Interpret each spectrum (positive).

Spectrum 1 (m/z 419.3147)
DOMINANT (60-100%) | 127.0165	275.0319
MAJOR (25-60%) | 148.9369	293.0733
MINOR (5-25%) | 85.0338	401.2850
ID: Ion formula C26H43O4+; adduct and structure open. This scan alone may not settle the call. Some main peaks are unassigned, so the spectrum may be mixed. tR 13.6 min.

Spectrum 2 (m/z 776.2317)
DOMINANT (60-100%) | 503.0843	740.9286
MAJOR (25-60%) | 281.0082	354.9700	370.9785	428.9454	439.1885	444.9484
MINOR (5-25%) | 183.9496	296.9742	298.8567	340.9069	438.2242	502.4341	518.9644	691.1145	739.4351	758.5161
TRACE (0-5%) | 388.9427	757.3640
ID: Reads as siloxane background ion. This scan alone may not settle the call. Estimated probability 0.93. tR 13.7 min.

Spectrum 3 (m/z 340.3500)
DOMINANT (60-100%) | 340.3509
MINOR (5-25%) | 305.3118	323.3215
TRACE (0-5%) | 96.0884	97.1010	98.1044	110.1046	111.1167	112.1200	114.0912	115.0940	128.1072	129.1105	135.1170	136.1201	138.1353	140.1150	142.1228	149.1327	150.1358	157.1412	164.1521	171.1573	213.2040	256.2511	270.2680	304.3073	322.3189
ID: Low-mass fragments fit 135.1170 C10H15+, 128.1072 C7H14NO+, 114.0912 C6H12NO+, 111.1167 C8H15+, 97.1010 C7H13+. No formula scored well. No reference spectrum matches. tR 13.8 min.

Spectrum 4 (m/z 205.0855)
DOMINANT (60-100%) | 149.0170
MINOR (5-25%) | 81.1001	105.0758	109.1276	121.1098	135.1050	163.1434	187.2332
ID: Ion formula probably C12H13O3+. This scan alone may not settle the call. Some main peaks are unassigned, so the spectrum may be mixed. tR 13.8 min.

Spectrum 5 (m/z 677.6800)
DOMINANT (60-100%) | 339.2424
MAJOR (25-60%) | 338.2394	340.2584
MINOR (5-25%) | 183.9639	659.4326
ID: Ion formula probably C44H87N2O2+. The selected precursor is its M+2 isotope peak. tR 13.8 min.

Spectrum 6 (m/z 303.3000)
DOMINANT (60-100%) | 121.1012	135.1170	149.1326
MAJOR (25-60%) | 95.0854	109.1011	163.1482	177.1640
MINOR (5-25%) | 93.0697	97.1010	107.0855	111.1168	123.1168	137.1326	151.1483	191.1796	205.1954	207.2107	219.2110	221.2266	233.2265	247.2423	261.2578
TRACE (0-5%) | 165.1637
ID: Low-mass fragments fit 97.1010 C7H13+, 95.0854 C7H11+, 93.0697 C7H9+. Ranked ion formulas (unconfirmed): C17H39N2O2+, score 0.21. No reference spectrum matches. tR 13.8 min.

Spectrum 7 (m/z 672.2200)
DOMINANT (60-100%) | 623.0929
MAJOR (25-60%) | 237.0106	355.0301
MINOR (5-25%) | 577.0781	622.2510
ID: Reads as siloxane background ion. This scan alone may not settle the call. Estimated probability 0.93. tR 13.9 min.

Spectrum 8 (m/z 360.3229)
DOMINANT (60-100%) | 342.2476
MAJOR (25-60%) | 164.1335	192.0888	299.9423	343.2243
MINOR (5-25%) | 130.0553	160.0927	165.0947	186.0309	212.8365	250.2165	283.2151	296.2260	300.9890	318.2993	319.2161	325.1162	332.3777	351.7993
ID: Ion formula probably C22H43NNaO+. Another ion of the same compound would help confirm this. tR 13.9 min.

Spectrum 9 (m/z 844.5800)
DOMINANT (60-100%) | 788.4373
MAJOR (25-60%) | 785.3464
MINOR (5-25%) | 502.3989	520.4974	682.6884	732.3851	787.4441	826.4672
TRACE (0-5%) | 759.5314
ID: Ion formula probably C49H83NO8P+. This scan alone may not settle the call. Some main peaks are unassigned, so the spectrum may be mixed. tR 14.1 min.

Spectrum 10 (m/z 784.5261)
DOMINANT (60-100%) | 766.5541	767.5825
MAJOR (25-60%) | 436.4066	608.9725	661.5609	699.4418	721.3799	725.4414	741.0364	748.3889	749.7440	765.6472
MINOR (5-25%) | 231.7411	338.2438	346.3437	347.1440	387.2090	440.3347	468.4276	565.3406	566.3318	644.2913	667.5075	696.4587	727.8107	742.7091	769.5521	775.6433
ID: Ion formula probably C48H70N3O6+. Another ion of the same compound would help confirm this. tR 14.1 min.

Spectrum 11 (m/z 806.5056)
DOMINANT (60-100%) | 806.5089 [C48H69N3NaO6+ precursor]
MINOR (5-25%) | 152.0067 [C3H3N3NaO3+]	219.1743 [C15H23O+]	370.1737 [C18H25N3NaO4+]	588.3412
TRACE (0-5%) | 241.1565 [C15H22NaO+]
ID: Tentatively CC(C)Cc1cc(Cn2c(=O)n(Cc3cc(CC(C)C)c(O)c(C(C)(C)C)c3)c(=O)n(Cc3cc(CC(C)C)c(O)c(C(C)(C)C)c3)c2=O)cc(C(C)(C)C)c1O or a related isomer (C48H69N3O6, [M+Na]+). Estimated probability 0.51. tR 14.2 min.
Ranked candidates for C48H69N3O6 [M+Na]+: Irganox 3114, CC(C)(C)c1cc(Cn2c(=O)n(Cc3cc(C(C)(C)C)c(O)c(C(C)(C)C)c3)c(=O)n(Cc3cc(C(C)(C)C)c(O)c(C(C)(C)C)c3)c2=O)cc(C(C)(C)C)c1O (0.30); CC(C)Cc1cc(Cn2c(=O)n(Cc3cc(CC(C)C)c(O)c(C(C)(C)C)c3)c(=O)n(Cc3cc(CC(C)C)c(O)c(C(C)(C)C)c3)c2=O)cc(C(C)(C)C)c1O (0.03); other (0.67)

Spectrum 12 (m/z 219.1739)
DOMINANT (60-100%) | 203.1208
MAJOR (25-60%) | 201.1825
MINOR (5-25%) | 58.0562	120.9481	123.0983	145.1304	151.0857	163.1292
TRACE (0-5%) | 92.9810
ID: Ion formula C15H23O+; adduct and structure open. This scan alone may not settle the call. Some main peaks are unassigned, so the spectrum may be mixed. tR 14.2 min.

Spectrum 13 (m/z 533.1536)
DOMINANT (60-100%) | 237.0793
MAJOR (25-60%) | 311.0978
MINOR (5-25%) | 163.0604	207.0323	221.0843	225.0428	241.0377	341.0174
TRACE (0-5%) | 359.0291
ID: Ranked ion formulas (unconfirmed): C20H29N4O11S+, score 0.26. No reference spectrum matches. tR 14.2 min.

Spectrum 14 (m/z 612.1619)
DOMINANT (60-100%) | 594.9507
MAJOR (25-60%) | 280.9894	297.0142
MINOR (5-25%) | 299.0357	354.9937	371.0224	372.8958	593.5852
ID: Reads as siloxane background ion. This scan alone may not settle the call. Estimated probability 0.93. tR 14.2 min.

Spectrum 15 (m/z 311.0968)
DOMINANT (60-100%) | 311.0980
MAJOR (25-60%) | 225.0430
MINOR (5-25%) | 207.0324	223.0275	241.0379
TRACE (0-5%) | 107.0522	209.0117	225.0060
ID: Reads as siloxane background ion. Estimated probability 0.95. tR 14.3 min.

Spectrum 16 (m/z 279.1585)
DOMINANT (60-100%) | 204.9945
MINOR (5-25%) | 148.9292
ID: Ion formula C16H23O4+; adduct and structure open. This scan alone may not settle the call. Some main peaks are unassigned, so the spectrum may be mixed. tR 14.3 min.

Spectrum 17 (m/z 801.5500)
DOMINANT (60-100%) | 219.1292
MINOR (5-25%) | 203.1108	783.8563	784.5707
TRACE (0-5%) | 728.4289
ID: Ion formula probably C48H73N4O6+. Another ion of the same compound would help confirm this. Some main peaks are unassigned, so the spectrum may be mixed. tR 14.3 min.

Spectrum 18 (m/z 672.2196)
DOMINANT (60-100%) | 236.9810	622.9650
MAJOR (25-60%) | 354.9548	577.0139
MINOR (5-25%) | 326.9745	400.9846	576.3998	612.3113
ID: Reads as siloxane background ion. This scan alone may not settle the call. Estimated probability 0.93. tR 14.4 min.

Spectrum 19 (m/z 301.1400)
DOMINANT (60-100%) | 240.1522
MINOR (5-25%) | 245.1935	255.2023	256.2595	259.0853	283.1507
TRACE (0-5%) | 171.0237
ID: Ion formula C16H22NaO4+; adduct and structure open. Another ion of the same compound would help confirm this. tR 14.4 min.

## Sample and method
Organism: Homo sapiens
Instrument: LTQ Velos ETD
Material: blood plasma
Method: LC-MS/MS lipidomics positive mode
Clinical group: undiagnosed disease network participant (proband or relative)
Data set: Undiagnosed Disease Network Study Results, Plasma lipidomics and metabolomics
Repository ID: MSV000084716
